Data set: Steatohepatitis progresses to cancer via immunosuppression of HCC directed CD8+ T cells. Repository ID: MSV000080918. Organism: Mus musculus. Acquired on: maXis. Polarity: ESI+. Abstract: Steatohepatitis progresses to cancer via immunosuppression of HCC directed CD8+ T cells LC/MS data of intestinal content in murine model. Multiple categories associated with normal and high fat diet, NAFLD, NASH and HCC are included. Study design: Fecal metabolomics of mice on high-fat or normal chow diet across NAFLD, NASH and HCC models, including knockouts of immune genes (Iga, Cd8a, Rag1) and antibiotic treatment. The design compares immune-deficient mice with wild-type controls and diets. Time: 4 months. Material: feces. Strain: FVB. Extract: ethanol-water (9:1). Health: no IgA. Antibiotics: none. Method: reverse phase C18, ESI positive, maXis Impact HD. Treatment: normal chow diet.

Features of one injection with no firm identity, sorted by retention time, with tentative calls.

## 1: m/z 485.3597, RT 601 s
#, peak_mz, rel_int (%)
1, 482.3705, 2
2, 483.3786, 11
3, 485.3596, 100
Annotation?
The ion is C29H50NaO4+. This ion alone may not settle the call.

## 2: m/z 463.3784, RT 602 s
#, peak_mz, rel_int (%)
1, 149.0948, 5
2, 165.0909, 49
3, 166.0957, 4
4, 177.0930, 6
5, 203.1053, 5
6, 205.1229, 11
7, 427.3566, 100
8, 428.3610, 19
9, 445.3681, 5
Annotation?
The ion is C29H51O4+. A better scan would help confirm this.
Assigned peaks: 165.0909: C10H13O2+; 205.1229: C13H17O2+; 427.3566: C29H47O2+ loss of 2 H2O; 445.3681: C29H49O3+ loss of H2O

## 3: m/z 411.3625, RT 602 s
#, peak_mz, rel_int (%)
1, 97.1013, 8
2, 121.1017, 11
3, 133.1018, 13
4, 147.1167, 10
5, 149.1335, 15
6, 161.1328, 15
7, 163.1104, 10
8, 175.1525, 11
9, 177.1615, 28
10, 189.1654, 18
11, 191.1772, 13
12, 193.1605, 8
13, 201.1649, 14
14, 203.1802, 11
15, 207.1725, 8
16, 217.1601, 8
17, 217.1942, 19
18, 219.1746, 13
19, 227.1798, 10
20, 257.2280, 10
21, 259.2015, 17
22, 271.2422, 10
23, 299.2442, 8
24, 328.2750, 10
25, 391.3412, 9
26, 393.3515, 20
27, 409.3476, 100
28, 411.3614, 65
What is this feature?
C29H47O+; most likely C29H46O as [M+H]+. No structure assigned.

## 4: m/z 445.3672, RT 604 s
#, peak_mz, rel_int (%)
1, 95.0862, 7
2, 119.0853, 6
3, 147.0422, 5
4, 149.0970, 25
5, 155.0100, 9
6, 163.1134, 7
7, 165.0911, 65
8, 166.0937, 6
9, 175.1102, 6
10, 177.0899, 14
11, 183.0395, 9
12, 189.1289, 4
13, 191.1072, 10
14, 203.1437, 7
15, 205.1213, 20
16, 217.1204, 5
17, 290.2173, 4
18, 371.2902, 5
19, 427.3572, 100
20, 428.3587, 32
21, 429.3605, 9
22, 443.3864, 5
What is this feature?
C29H49O3+; most likely C29H48O3 as [M+H]+. No structure assigned. Likely class: Prenol lipids.
Assigned peaks: 95.0862: C7H11+; 119.0853: C9H11+; 149.0970: C10H13O+; 165.0911: C10H13O2+; 191.1072: C12H15O2+; 203.1437: C14H19O+; 205.1213: C13H17O2+; 427.3572: C29H47O2+ loss of H2O

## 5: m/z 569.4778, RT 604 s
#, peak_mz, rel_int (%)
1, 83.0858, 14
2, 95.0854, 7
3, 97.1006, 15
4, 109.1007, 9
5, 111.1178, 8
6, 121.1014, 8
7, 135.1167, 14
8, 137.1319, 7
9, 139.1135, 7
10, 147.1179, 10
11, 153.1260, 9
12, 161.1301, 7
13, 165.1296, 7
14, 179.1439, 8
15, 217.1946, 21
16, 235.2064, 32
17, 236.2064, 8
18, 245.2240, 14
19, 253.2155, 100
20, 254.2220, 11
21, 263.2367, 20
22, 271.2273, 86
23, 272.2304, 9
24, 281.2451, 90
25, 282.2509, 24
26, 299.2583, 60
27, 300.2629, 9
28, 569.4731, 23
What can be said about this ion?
Tentative composition C34H65O6+.
Assigned peaks: 83.0858: C6H11+; 95.0854: C7H11+; 97.1006: C7H13+; 109.1007: C8H13+; 121.1014: C9H13+; 135.1167: C10H15+; 137.1319: C10H17+; 179.1439: C12H19O+; 217.1946: C16H25+; 235.2064: C16H27O+; 253.2155: C16H29O2+; 263.2367: C18H31O+; 271.2273: C16H31O3+; 299.2583: C18H35O3+; 569.4731: precursor

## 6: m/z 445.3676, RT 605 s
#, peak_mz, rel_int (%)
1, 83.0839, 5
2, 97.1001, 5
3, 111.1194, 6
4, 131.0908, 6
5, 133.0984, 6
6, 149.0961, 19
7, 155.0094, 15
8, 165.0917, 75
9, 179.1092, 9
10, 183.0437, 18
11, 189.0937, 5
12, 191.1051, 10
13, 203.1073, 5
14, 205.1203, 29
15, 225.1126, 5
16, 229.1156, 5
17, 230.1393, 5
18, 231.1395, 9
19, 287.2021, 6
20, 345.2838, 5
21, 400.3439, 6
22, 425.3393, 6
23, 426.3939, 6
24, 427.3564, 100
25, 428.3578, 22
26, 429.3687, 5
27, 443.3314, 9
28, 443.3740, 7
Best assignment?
The ion is C29H49O3+. A better scan would help confirm this.
Assigned peaks: 149.0961: C10H13O+; 165.0917: C10H13O2+; 203.1073: C13H15O2+; 427.3564: C29H47O2+ loss of H2O

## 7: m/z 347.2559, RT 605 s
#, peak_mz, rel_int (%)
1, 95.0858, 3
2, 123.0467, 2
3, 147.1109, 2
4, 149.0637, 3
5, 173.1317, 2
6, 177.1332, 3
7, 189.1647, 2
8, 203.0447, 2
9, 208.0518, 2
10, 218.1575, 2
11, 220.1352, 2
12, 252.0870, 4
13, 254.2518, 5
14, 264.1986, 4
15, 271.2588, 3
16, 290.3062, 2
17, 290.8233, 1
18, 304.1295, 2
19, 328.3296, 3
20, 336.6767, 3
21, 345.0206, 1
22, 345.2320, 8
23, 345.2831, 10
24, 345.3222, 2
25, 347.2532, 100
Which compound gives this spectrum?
Fragments with one fitting formula: 173.1317 C13H17+, 95.0858 C7H11+.

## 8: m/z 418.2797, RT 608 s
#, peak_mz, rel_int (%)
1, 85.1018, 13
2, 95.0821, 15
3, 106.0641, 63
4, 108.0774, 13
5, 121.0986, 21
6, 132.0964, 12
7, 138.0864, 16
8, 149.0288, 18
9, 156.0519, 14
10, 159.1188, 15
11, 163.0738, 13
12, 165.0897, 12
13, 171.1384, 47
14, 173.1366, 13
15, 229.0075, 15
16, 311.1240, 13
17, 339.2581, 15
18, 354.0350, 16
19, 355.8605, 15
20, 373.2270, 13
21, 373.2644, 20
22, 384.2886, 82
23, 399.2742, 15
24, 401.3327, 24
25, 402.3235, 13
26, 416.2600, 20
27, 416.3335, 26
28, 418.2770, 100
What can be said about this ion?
Fragments with one fitting formula: 171.1384 C10H19O2+, 85.1018 C6H13+.

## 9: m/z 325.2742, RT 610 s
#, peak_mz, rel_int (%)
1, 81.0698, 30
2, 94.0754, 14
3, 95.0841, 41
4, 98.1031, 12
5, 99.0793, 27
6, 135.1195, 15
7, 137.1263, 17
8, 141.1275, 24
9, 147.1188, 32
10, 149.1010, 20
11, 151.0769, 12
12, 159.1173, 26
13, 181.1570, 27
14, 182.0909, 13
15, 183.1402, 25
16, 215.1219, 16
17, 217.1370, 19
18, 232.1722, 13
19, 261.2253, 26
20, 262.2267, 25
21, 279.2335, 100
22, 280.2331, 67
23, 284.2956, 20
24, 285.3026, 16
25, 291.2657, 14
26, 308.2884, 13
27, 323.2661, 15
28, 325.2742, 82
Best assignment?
Tentative composition C20H37O3+. Some main peaks are unassigned, so the spectrum may be mixed.

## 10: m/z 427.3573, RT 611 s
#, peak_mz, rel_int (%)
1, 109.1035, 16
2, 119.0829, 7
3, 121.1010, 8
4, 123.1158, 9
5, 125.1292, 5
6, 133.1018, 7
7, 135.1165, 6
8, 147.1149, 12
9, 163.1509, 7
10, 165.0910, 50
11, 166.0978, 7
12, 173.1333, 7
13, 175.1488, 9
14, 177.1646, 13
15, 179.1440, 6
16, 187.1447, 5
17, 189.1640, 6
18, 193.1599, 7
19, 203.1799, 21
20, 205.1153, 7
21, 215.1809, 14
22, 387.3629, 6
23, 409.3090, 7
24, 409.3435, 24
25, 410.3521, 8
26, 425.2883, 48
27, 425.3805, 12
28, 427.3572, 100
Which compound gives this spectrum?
The ion is C29H47O2+.

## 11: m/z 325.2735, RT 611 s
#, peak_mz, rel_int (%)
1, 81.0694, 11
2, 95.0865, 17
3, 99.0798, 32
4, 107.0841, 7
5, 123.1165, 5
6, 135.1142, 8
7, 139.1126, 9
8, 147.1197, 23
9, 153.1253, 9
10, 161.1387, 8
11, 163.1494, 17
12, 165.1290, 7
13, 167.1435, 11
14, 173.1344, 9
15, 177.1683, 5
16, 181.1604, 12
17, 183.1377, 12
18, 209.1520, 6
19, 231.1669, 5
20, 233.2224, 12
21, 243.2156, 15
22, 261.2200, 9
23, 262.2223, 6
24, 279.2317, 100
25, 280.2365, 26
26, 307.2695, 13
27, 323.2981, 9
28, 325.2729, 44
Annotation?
C20H37O3+; most likely C20H36O3 as [M+H]+. No structure assigned. A better scan would help confirm this.
Assigned peaks: 81.0694: C6H9+; 99.0798: C6H11O+; 123.1165: C9H15+; 139.1126: C9H15O+; 167.1435: C11H19O+; 183.1377: C11H19O2+; 279.2317: C18H31O2+ loss of C2H6O; 325.2729: precursor

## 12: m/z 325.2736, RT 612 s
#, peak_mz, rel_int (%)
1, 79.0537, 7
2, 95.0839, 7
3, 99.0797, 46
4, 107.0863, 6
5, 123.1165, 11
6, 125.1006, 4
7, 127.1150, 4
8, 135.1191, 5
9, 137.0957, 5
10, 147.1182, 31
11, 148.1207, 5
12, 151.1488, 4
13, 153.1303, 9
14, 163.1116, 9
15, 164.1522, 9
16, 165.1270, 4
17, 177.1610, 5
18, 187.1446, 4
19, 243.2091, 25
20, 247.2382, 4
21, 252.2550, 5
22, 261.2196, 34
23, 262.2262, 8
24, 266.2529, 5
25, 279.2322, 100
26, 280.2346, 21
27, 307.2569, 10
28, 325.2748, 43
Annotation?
C20H37O3+; most likely C20H36O3 as [M+H]+. No structure assigned. A better scan would help confirm this.
Assigned peaks: 79.0537: C6H7+; 99.0797: C6H11O+; 107.0863: C8H11+; 123.1165: C9H15+; 137.0957: C9H13O+; 151.1488: C11H19+; 163.1116: C11H15O+; 165.1270: C11H17O+; 279.2322: C18H31O2+ loss of C2H6O; 325.2748: precursor

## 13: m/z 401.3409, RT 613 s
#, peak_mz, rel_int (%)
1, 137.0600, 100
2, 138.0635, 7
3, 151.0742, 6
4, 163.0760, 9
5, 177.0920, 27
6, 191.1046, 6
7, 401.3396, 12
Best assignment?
The ion is C27H45O2+. A better scan would help confirm this.
Assigned peaks: 137.0600: C8H9O2+; 163.0760: C10H11O2+; 177.0920: C11H13O2+

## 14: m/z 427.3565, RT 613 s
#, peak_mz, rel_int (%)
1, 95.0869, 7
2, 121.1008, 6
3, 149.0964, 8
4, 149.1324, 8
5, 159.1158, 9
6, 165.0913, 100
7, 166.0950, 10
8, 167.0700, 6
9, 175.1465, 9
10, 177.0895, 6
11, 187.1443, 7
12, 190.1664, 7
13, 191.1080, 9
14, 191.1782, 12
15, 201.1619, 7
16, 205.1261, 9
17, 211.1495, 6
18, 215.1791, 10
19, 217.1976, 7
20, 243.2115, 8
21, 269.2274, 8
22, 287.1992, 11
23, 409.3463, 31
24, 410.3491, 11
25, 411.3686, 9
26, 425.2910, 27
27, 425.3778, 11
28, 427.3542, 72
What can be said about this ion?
Candidate ion formulas, none certain: C29H47O2+ 0.92. If C29H47O2+: fragment formulas: 409.3463 C29H45O+, 287.1992 C19H27O2+, 269.2274 C20H29+, 243.2115 C18H27+, 215.1791 C16H23+, 165.0913 C10H13O2+, 159.1158 C12H15+, 149.1324 C11H17+, 149.0964 C10H13O+, 121.1008 C9H13+. Precursor loses H2O to 409.3463.

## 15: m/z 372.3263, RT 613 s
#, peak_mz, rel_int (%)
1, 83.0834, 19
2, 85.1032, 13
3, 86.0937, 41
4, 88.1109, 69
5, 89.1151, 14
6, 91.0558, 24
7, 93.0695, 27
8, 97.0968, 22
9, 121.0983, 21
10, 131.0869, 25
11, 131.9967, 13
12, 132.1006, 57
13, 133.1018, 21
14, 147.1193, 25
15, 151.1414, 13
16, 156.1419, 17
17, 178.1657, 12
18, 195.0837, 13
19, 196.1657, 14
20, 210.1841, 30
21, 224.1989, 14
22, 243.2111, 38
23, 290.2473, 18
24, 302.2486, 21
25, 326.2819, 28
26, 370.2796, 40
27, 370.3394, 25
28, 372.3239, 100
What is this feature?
Tentative composition C25H42NO+. A better scan would help confirm this. Some main peaks are unassigned, so the spectrum may be mixed.

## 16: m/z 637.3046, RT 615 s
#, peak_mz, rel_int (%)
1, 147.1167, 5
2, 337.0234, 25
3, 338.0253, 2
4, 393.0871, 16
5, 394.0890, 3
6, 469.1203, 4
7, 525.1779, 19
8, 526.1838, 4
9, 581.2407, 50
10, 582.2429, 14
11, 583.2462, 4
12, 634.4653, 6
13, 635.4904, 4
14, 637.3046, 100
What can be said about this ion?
Tentative composition C33H51O8P2+.
Chance of each structure for C33H50O8P2 [M+H]+: CC(C)(C)c1ccc(OP2(=O)OCC3(CO2)COP(=O)(Oc2ccc(C(C)(C)C)cc2C(C)(C)C)OC3)c(C(C)(C)C)c1 (0.47); something else (0.53)
Assigned peaks: 147.1167: C11H15+; 337.0234: C11H15O8P2+; 393.0871: C15H23O8P2+; 525.1779: C25H35O8P2+; 581.2407: C29H43O8P2+ loss of C4H8; 637.3046: precursor

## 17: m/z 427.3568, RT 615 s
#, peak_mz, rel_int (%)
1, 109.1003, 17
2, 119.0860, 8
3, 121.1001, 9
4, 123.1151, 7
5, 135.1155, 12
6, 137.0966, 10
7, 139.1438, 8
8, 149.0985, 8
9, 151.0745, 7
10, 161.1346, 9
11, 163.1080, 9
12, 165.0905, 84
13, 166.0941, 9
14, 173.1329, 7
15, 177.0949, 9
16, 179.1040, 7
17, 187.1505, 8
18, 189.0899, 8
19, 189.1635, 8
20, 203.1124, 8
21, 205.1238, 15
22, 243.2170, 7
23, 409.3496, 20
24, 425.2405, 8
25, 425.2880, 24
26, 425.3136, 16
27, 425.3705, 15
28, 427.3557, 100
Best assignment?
The ion is C29H47O2+.

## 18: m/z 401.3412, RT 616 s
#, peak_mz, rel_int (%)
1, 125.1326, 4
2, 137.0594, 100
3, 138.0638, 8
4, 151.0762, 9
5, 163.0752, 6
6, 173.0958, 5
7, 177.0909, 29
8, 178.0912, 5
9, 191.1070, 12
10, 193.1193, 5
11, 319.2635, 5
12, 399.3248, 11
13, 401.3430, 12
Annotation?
C27H45O2+; most likely C27H44O2 as [M+H]+. No structure assigned. Likely class: Prenol lipids.
Chance of each structure for C27H44O2 [M+H]+: CC(=CCCC(C)CCCC1(C)CCc2cc(O)cc(C)c2O1)CCCC(C)C (0.30); C=C(CCCC(C)CCCC(C)CCCC(C)C)CCC1=CC(=O)C=C(C)C1=O (0.05); something else (0.65)
Assigned peaks: 125.1326: C9H17+; 137.0594: C8H9O2+; 151.0762: C9H11O2+; 163.0752: C10H11O2+; 173.0958: C12H13O+; 177.0909: C11H13O2+; 191.1070: C12H15O2+; 319.2635: C21H35O2+ loss of C6H10; 401.3430: precursor

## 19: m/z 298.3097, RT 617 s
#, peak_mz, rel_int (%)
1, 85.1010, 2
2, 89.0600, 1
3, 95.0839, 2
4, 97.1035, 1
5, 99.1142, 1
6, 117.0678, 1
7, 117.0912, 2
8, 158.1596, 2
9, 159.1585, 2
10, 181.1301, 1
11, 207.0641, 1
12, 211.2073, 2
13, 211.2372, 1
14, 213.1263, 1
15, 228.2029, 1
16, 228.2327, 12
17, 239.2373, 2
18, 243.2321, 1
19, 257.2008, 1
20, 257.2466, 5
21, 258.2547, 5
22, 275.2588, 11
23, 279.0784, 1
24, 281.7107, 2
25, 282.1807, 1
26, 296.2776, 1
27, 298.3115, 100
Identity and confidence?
The ion is C19H40NO+.
